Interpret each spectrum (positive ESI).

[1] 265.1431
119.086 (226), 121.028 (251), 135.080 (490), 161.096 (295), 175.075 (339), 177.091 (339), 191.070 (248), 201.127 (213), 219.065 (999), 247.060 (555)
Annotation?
Ion C15H21O4+, likely [M+H]+ of C15H20O4; structure open. Retention time: 459 s.
Peak assignments: m/z 201.127 C14H17O+ (CH2O2 + H2O lost); m/z 191.070 C11H11O3+ (C4H10O lost); m/z 177.091 C11H13O2+ (C4H8O2 lost); m/z 175.075 C11H11O2+ (C4H10O2 lost); m/z 161.096 C11H13O+ (C4H8O3 lost); m/z 135.080 C9H11O+ (C6H10O3 lost); m/z 121.028 C7H5O2+ (C8H16O2 lost); m/z 119.086 C9H11+ (C6H10O4 lost)

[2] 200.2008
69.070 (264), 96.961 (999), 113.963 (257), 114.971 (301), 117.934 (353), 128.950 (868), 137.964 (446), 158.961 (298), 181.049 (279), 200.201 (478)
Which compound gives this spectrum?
Ion formula probably C12H26NO+. The call may need more than this one scan. Some main peaks are unassigned, so the spectrum may be mixed. Retention time: 459 s.

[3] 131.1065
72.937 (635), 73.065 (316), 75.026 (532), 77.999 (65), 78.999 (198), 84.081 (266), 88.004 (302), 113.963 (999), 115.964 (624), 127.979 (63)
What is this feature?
Low-mass fragments fit 84.081 C5H10N+. Retention time: 460 s.

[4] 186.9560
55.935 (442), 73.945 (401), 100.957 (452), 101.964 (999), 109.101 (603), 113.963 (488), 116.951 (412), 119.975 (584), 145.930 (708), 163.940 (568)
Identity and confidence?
Reads as inorganic or metal-containing ion. Retention time: 460 s.

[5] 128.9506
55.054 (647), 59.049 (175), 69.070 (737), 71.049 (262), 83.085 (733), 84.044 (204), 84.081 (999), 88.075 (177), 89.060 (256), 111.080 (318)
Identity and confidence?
No annotation. Retention time: 462 s.

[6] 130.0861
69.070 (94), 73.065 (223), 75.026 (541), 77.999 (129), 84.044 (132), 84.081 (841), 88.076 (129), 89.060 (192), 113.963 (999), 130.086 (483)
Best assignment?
Ion C6H12NO2+, likely [M+H]+ of C6H11NO2; structure open. Retention time: 462 s.

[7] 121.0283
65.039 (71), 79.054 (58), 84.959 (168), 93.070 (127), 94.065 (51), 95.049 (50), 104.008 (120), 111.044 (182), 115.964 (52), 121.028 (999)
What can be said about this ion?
Ion formula probably C7H5O2+. Retention time: 463 s.

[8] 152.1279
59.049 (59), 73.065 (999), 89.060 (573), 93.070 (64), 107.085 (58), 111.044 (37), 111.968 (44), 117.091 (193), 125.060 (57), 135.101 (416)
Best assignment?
[M+NH4]+ of C6H14O3; best candidate, uncertain: 2-(2-Ethoxyethoxy)ethanol, CCOCCOCCO. Likely class: Organooxygen compounds. Retention time: 463 s.
Structure candidates for C6H14O3 [M+NH4]+, most likely first: 0.54 2-(2-Ethoxyethoxy)ethanol, CCOCCOCCO; 0.46 none of these
Peak assignments: m/z 135.101 C6H15O3+ (NH3 lost); m/z 117.091 C6H13O2+ (H2O + NH3 lost); m/z 89.060 C4H9O2+ (C2H9NO lost); m/z 73.065 C4H9O+ (C2H9NO2 lost); m/z 59.049 C3H7O+ (C3H11NO2 lost)

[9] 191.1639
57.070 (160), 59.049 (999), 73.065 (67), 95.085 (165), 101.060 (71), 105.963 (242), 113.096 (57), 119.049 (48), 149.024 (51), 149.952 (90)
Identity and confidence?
Ion C10H23O3+, likely [M+H]+ of C10H22O3; structure open. Likely class: Organooxygen compounds. Retention time: 463 s.
Peak assignments: m/z 113.096 C7H13O+ (C3H10O2 lost); m/z 101.060 C5H9O2+ (C5H14O lost); m/z 95.085 C7H11+ (C3H12O3 lost); m/z 73.065 C4H9O+ (C6H14O2 lost); m/z 59.049 C3H7O+ (C7H16O2 lost); m/z 57.070 C4H9+ (C6H14O3 lost)

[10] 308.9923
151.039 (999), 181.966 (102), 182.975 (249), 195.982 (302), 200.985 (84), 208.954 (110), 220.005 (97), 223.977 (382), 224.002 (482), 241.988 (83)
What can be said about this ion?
Reads as inorganic or metal-containing ion. Retention time: 464 s.

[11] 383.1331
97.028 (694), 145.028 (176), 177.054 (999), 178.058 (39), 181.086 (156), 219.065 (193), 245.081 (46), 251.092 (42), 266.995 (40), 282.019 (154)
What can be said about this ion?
Ion formula probably C18H23O9+. The call may need more than this one scan. Retention time: 465 s.
Structure candidates for C18H22O9 [M+H]+, most likely first: 0.28 Ethyl chlorogenate, CCOC(=O)C1(O)CC(O)C(O)C(OC(=O)C=Cc2ccc(O)c(O)c2)C1; 0.04 Ethyl 4-O-caffeoylquinate, CCOC(=O)C1(O)CC(O)C(OC(=O)C=Cc2ccc(O)c(O)c2)C(O)C1; 0.68 none of these
Peak assignments: m/z 251.092 C13H15O5+ (C5H8O4 lost); m/z 245.081 C14H13O4+ (C4H10O5 lost); m/z 219.065 C12H11O4+ (C6H12O5 lost); m/z 181.086 C10H13O3+; m/z 177.054 C10H9O3+; m/z 145.028 C9H5O2+; m/z 97.028 C5H5O2+

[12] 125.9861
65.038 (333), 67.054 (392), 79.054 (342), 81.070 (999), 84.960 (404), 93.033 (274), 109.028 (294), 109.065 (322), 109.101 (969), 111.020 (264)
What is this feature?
Not annotated. Retention time: 467 s.

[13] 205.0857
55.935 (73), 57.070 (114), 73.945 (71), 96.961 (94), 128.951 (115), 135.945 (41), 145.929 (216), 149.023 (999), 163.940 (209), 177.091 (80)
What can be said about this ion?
[M+H-H2O]+ of C12H14O4; best candidate, uncertain: Monobutyl phthalate, CCCCOC(=O)c1ccccc1C(=O)O. Likely class: Benzene and substituted derivatives. Retention time: 467 s.
Structure candidates for C12H14O4 [M+H-H2O]+, most likely first: 0.59 Monobutyl phthalate, CCCCOC(=O)c1ccccc1C(=O)O; 0.41 none of these
Peak assignments: m/z 177.091 C11H13O2+ (CO lost); m/z 149.023 C8H5O3+ (C4H8 lost); m/z 57.070 C4H9+ (C8H4O3 lost)

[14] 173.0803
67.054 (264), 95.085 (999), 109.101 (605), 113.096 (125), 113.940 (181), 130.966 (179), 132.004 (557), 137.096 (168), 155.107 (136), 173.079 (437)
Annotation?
Ion formula probably C8H13O4+. Retention time: 467 s.

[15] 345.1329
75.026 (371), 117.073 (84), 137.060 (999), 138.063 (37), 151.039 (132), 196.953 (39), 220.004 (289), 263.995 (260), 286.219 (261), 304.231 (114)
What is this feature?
Ion C19H21O6+, likely [M+H]+ of C19H20O6; structure open. Some main peaks are unassigned, so the spectrum may be mixed. Retention time: 468 s.

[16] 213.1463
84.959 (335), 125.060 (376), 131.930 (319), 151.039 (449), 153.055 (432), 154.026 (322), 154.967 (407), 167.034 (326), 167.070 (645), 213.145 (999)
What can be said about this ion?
Ion formula probably C10H22NaO3+. Another ion of the same compound would help confirm this. Some main peaks are unassigned, so the spectrum may be mixed. Retention time: 469 s.

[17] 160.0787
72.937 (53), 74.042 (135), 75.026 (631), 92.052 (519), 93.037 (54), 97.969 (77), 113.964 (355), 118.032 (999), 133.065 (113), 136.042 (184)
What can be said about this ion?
Neutral losses: C3H6 to 118.032. Tentative formulas, best first: C7H14NOS+, score 0.70. If C7H14NOS+: peaks explained: 118.032 C4H8NOS+, 93.037 C3H9OS+, 92.052 C3H10NS+, 75.026 C3H7S+. Retention time: 470 s.

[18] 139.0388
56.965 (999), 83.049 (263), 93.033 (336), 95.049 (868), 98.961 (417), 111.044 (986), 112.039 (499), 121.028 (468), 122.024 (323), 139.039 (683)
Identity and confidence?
Ion formula C7H7O3+; adduct and structure open. Retention time: 470 s.
Peak assignments: m/z 139.039 C7H7O3+ precursor; m/z 121.028 C7H5O2+ (H2O lost); m/z 111.044 C6H7O2+ (CO lost); m/z 95.049 C6H7O+ (CO2 lost); m/z 93.033 C6H5O+ (CH2O2 lost); m/z 83.049 C5H7O+ (C2O2 lost)

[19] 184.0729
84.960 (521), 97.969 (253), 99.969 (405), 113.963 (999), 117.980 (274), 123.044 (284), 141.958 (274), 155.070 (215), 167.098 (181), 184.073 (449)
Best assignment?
Ion formula probably C5H15NO4P+. The call may need more than this one scan. Some main peaks are unassigned, so the spectrum may be mixed. Retention time: 471 s.

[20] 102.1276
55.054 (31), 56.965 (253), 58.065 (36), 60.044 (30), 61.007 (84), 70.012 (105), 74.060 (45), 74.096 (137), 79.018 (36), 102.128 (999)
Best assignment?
Ion formula C6H16N+; adduct and structure open. Retention time: 471 s.

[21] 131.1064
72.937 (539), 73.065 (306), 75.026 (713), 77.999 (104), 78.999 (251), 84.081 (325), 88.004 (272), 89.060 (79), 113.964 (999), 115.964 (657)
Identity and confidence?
Low-mass fragments fit 89.060 C4H9O2+, 84.081 C5H10N+. Retention time: 471 s.

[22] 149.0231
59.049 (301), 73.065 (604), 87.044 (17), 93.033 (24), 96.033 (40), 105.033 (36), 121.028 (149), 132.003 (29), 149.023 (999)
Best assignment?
Ion formula probably C8H5O3+. May be an in-source fragment. Retention time: 472 s.

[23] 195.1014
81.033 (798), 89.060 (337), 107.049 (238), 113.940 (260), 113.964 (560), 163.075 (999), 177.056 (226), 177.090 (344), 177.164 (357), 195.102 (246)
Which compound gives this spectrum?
Ion C11H15O3+, likely [M+H]+ of C11H14O3; structure open. Retention time: 472 s.
Peak assignments: m/z 195.102 C11H15O3+ precursor; m/z 177.090 C11H13O2+ (H2O lost); m/z 163.075 C10H11O2+ (CH4O lost); m/z 107.049 C7H7O+ (C4H8O2 lost); m/z 81.033 C5H5O+ (C6H10O2 lost)

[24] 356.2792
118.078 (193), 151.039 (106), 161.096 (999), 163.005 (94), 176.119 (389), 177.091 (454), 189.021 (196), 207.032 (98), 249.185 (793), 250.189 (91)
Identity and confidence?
[M+NH4]+ of C20H34O4; best candidate, uncertain: 1,4-bis(2-tert-butylperoxypropan-2-yl)benzene, CC(C)(C)OOC(C)(C)c1ccc(C(C)(C)OOC(C)(C)C)cc1. Retention time: 472 s.
Structure candidates for C20H34O4 [M+NH4]+, most likely first: 0.55 1,4-bis(2-tert-butylperoxypropan-2-yl)benzene, CC(C)(C)OOC(C)(C)c1ccc(C(C)(C)OOC(C)(C)C)cc1; 0.45 none of these
Peak assignments: m/z 177.091 C11H13O2+ (C9H25NO2 lost); m/z 176.119 C12H16O+•; m/z 161.096 C11H13O+ (C9H25NO3 lost); m/z 151.039 C8H7O3+; m/z 118.078 C9H10+•

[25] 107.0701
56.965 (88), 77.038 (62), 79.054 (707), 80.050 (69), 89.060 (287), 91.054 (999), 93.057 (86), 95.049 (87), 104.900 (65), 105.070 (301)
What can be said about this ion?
Ion formula C4H11O3+; adduct and structure open. Some main peaks are unassigned, so the spectrum may be mixed. Retention time: 473 s.

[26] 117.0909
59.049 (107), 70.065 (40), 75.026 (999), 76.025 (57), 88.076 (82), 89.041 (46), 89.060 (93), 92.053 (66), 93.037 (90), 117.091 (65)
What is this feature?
Ion formula C6H13O2+; adduct and structure open. A better scan would help confirm this. Some main peaks are unassigned, so the spectrum may be mixed. Retention time: 475 s.

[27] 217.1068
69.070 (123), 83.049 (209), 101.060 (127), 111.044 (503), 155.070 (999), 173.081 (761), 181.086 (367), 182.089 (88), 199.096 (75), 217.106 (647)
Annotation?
[M+H]+ of C10H16O5; best candidate, uncertain: Lactone G (AA-DEG), O=C1CCCCC(=O)OCCOCCO1. Retention time: 475 s.
Structure candidates for C10H16O5 [M+H]+, most likely first: 0.60 Lactone G (AA-DEG), O=C1CCCCC(=O)OCCOCCO1; 0.40 none of these
Peak assignments: m/z 217.106 C10H17O5+ precursor; m/z 199.096 C10H15O4+ (H2O lost); m/z 181.086 C10H13O3+ (2 H2O lost); m/z 173.081 C8H13O4+ (C2H4O lost); m/z 155.070 C8H11O3+ (C2H6O2 lost); m/z 111.044 C6H7O2+ (C4H10O3 lost); m/z 101.060 C5H9O2+ (C5H8O3 lost); m/z 83.049 C5H7O+ (C5H10O4 lost); m/z 69.070 C5H9+ (C5H8O5 lost)

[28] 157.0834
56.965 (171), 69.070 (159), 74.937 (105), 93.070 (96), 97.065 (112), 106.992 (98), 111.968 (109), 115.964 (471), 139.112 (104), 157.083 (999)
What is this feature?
Ion formula C6H14NaO3+; adduct and structure open. Another ion of the same compound would help confirm this. Retention time: 476 s.

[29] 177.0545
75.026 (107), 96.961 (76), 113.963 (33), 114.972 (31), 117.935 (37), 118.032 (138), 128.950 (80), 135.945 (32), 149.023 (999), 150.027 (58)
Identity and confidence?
[M+H-H2O]+ of C10H10O4; best candidate, uncertain: Monoethyl phthalate, CCOC(=O)c1ccccc1C(=O)O. Retention time: 476 s.
Structure candidates for C10H10O4 [M+H-H2O]+, most likely first: 0.50 Monoethyl phthalate, CCOC(=O)c1ccccc1C(=O)O; 0.50 none of these
Peak assignments: m/z 149.023 C8H5O3+ (C2H4 lost)

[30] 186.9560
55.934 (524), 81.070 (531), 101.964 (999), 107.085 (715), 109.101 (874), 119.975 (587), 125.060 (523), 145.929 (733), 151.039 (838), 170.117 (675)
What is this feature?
Probably not a sample metabolite as such: iron adduct ion, FeC4H5NO4+. Retention time: 476 s.

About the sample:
Listed for the study as a whole: Aspergillaceae sp., Meruliaceae sp.
Instrument: Q Exactive Plus
Preparation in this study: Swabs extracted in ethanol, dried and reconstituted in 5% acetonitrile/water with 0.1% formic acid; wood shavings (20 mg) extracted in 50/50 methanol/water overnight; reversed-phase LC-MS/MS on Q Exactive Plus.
Material: unwetted wood shavings
Extract: 50/50 methanol/water
Project: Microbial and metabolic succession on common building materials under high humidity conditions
